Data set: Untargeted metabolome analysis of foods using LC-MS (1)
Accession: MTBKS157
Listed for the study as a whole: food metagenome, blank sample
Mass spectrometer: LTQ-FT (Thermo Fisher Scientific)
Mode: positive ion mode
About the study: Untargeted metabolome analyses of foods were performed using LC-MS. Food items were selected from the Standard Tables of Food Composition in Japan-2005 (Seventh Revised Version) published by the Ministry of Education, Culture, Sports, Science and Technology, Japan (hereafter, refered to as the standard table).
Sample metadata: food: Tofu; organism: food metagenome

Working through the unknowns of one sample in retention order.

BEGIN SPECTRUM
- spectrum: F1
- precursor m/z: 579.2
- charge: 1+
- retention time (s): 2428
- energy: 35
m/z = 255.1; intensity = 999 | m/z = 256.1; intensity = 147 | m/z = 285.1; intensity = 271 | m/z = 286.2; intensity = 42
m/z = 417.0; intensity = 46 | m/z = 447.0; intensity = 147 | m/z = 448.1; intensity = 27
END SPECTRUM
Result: Best ion formula, uncertain: C27H31O14+. This scan alone may not settle the call.

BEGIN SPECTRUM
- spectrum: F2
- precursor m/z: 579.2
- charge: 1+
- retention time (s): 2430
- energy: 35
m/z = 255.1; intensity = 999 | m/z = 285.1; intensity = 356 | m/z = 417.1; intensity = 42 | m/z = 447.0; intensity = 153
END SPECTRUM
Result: Best ion formula, uncertain: C27H31O14+. This scan alone may not settle the call.

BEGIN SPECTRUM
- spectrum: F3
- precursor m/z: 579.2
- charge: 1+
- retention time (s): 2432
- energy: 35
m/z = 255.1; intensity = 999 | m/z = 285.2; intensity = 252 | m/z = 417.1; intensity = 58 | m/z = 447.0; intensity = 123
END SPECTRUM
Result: Best ion formula, uncertain: C27H31O14+. This scan alone may not settle the call.
